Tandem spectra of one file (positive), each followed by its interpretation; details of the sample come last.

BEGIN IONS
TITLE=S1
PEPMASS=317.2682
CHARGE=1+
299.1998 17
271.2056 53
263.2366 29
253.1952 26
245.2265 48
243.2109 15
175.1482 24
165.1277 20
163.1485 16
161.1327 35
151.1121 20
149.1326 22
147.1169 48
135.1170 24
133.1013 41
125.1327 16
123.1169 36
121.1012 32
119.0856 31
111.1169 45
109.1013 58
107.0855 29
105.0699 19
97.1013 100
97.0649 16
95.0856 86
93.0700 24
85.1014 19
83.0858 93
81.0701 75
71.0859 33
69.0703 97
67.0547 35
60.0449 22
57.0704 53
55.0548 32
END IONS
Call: Assigned ions: 97.1013 C7H13+, 69.0703 C5H9+. Likely 9,10-Dihydroxystearic acid, CCCCCCCCC(O)C(O)CCCCCCCC(=O)O or a close isomer (C18H36O4, [M+H]+). Likely class: Fatty Acyls. Confidence 0.83. Elutes at 299 s.

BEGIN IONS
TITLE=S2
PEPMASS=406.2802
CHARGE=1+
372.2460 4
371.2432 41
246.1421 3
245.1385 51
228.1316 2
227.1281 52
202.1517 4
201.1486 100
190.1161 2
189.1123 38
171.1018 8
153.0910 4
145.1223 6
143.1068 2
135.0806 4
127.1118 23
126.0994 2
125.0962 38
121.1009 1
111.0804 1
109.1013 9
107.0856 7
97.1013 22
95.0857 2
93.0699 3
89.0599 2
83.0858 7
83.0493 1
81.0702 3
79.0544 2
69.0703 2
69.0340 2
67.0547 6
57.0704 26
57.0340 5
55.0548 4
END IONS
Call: Main product ions: 245.1385 C12H21O5+, 201.1486 C11H21O3+. Tentative composition C20H40NO7+. Elutes at 300 s.

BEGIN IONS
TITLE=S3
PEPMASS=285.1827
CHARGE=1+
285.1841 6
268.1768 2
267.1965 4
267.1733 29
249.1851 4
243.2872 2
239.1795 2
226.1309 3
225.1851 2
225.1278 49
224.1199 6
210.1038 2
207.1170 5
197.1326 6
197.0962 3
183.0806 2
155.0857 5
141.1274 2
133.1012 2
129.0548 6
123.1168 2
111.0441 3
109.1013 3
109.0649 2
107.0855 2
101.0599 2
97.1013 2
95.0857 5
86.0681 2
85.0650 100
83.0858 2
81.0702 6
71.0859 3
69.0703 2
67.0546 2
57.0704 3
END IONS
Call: Main product ions: 225.1278 C16H17O+, 85.0650 C5H9O+. Tentative composition C19H25O2+. Confidence 0.79. Elutes at 300 s.

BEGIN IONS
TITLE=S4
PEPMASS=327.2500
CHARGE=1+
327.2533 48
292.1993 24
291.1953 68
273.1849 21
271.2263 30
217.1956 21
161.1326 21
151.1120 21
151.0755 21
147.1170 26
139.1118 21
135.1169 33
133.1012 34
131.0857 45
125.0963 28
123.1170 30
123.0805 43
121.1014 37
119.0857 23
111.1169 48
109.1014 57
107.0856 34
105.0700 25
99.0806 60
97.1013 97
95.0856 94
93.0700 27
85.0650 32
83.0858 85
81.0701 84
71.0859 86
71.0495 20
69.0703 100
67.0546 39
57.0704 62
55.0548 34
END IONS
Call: C19H35O4+; most likely C19H34O4 as [M+H]+. No structure assigned. Confidence 0.76. Elutes at 301 s.

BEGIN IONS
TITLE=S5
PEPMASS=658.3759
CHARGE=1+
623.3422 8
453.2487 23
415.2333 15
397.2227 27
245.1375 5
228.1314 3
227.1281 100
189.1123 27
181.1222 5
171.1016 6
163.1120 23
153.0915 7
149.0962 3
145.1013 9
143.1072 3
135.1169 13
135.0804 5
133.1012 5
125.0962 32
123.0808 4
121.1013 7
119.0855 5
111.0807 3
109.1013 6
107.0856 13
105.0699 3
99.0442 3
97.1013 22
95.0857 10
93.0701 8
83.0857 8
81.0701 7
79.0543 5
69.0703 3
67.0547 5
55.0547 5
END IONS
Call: Tentative formulas, best first: C33H56NO12+ 0.08. Small ions: 135.1169 C10H15+, 107.0856 C8H11+, 97.1013 C7H13+. Elutes at 302 s.

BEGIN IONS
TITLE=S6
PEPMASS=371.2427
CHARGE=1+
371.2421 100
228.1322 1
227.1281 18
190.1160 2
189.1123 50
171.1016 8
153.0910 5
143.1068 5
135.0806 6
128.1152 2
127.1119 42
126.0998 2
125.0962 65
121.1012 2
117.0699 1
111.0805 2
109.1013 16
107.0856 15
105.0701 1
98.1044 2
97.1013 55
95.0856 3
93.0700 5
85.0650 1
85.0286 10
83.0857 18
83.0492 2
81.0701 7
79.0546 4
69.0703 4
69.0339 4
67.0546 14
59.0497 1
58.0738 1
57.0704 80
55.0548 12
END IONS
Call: Tentative composition C20H35O6+. Confidence 0.88. Elutes at 302 s.

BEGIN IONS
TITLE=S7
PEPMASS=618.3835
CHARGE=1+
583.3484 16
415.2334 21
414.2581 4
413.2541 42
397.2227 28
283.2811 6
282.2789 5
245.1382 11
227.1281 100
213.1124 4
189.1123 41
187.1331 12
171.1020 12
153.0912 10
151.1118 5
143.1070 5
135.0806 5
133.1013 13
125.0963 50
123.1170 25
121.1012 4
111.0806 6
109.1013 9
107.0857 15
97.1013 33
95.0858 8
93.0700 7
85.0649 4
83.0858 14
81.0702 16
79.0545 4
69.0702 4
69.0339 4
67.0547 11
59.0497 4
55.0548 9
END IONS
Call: Tentative composition C31H56NO11+. Elutes at 303 s.

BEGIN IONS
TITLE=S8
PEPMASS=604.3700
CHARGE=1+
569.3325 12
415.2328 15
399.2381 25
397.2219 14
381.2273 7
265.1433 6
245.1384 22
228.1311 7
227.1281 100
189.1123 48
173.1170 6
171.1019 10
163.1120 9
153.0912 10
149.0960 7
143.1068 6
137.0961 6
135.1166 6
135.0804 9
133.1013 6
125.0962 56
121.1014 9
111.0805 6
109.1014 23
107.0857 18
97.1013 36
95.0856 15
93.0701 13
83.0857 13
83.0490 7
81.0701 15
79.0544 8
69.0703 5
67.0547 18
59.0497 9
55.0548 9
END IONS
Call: Assigned ions: 227.1281 C12H19O4+, 189.1123 C9H17O4+, 97.1013 C7H13+. Tentative composition C30H54NO11+. Elutes at 303 s.

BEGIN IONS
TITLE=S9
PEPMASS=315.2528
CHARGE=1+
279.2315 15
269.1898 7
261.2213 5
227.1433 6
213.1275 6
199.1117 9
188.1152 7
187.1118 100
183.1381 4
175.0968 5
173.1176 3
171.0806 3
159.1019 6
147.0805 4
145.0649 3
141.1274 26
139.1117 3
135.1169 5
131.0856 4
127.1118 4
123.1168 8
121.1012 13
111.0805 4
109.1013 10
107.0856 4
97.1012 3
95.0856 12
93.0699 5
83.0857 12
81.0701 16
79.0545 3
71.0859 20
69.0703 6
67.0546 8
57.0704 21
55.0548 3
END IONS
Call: C18H35O4+; most likely C18H34O4 as [M+H]+. No structure assigned. Confidence 0.97. Elutes at 305 s.

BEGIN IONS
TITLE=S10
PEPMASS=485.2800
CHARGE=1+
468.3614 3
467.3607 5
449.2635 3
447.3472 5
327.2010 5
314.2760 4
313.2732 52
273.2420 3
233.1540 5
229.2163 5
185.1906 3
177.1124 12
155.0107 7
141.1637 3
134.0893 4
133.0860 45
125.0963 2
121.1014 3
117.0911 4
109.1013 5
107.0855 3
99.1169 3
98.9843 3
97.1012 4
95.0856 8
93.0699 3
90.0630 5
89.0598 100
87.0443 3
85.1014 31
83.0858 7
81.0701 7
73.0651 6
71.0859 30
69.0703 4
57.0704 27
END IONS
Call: Small ions: 89.0598 C4H9O2+, 85.1014 C6H13+, 71.0859 C5H11+. Elutes at 309 s.

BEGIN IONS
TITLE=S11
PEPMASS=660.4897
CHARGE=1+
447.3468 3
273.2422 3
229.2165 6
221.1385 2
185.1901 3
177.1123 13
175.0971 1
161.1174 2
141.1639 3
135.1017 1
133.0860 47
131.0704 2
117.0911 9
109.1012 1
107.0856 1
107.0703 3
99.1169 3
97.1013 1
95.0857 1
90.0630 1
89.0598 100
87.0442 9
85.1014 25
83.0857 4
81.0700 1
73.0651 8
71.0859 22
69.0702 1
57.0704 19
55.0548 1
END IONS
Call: Fragments: 89.0598 C4H9O2+, 85.1014 C6H13+, 71.0859 C5H11+, 57.0704 C4H9+. Tentatively CCCCCCCCCCOCCOCCOCCOCCOCCOCCOCCOCCOCCOCCOCCO or a related isomer (C32H66O12, [M+NH4]+). Likely class: Organooxygen compounds. Confidence 0.61. Elutes at 309 s.
Chance of each structure for C32H66O12 [M+NH4]+: CCCCCCCCCCOCCOCCOCCOCCOCCOCCOCCOCCOCCOCCOCCO, p=0.61; none of these, p=0.39

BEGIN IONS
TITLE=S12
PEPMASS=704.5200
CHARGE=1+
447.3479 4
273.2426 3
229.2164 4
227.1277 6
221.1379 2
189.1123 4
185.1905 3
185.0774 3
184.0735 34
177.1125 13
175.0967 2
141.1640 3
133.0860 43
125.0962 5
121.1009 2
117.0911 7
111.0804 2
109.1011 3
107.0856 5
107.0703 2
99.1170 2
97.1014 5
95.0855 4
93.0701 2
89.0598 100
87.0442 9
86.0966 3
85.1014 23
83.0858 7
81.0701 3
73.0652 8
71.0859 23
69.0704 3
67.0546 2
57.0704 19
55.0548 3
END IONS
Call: Tentative formulas, best first: C38H75NO8P+ 0.46. Small ions: 89.0598 C4H9O2+, 85.1014 C6H13+, 71.0859 C5H11+. Elutes at 309 s.

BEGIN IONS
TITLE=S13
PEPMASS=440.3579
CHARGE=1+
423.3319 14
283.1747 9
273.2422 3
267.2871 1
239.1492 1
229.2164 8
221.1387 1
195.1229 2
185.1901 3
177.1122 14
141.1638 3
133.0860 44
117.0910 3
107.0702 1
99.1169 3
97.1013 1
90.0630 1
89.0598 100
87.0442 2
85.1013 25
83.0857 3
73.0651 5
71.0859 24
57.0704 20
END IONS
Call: Tentatively CCCCCCCCCCOCCOCCOCCOCCOCCOCCO or a related isomer (C22H46O7, [M+NH4]+). Likely class: Organooxygen compounds. Confidence 0.64. Elutes at 310 s.
Chance of each structure for C22H46O7 [M+NH4]+: CCCCCCCCCCOCCOCCOCCOCCOCCOCCO, p=0.64; CC(C)CCCCCCCOCCOCCOCCOCCOCCOCCO, p=0.06; none of these, p=0.30

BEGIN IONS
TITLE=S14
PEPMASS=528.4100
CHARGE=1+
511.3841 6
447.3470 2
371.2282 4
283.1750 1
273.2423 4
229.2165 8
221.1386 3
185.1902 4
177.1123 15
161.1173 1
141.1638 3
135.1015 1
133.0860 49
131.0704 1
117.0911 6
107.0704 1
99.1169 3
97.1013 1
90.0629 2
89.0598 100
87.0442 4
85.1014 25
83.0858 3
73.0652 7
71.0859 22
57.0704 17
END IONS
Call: Main product ions: 229.2165 C14H29O2+, 177.1123 C8H17O4+, 89.0598 C4H9O2+, 85.1014 C6H13+, 71.0859 C5H11+, 57.0704 C4H9+. Likely CCCCCCCCCCOCCOCCOCCOCCOCCOCCOCCOCCO or a close isomer (C26H54O9, [M+NH4]+). Likely class: Organooxygen compounds. Confidence 0.71. Elutes at 311 s.
Chance of each structure for C26H54O9 [M+NH4]+: CCCCCCCCCCOCCOCCOCCOCCOCCOCCOCCOCCO, p=0.71; none of these, p=0.29

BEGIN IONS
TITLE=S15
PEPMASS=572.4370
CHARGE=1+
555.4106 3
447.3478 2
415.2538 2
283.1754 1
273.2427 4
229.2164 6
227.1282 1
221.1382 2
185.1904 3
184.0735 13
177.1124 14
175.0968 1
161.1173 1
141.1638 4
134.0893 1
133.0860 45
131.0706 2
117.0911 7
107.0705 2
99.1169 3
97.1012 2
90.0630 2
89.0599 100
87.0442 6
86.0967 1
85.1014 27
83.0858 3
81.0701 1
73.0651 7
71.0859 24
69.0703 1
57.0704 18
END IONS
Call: Tentatively CCCCCCCCCCOCCOCCOCCOCCOCCOCCOCCOCCOCCO or a related isomer (C28H58O10, [M+NH4]+). Likely class: Organooxygen compounds. Confidence 0.54. Elutes at 311 s.
Chance of each structure for C28H58O10 [M+NH4]+: CCCCCCCCCCOCCOCCOCCOCCOCCOCCOCCOCCOCCO, p=0.54; CC(C)CCCCCCCOCCOCCOCCOCCOCCOCCOCCOCCOCCO, p=0.04; none of these, p=0.42

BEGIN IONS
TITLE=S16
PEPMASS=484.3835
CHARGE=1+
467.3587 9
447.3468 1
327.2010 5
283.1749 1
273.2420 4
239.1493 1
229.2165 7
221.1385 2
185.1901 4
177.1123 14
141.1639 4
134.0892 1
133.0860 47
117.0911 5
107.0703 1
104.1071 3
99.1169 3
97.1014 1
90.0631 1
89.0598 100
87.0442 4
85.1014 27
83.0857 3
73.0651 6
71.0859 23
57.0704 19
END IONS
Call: Fragments: 89.0598 C4H9O2+, 85.1014 C6H13+, 71.0859 C5H11+, 57.0704 C4H9+. Tentatively CCCCCCCCCCOCCOCCOCCOCCOCCOCCOCCO or a related isomer (C24H50O8, [M+NH4]+). Likely class: Organooxygen compounds. Confidence 0.68. Elutes at 311 s.
Chance of each structure for C24H50O8 [M+NH4]+: CCCCCCCCCCOCCOCCOCCOCCOCCOCCOCCO, p=0.68; none of these, p=0.32

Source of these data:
Species: Homo sapiens
Mass spectrometer: Q Exactive
Method: C18 positive ESI, Q Exactive
Material: vagina
Extract: ethanol-water (9:1)
Clinical group: healthy
Project: Amerindians UrbanizationGradient
MassIVE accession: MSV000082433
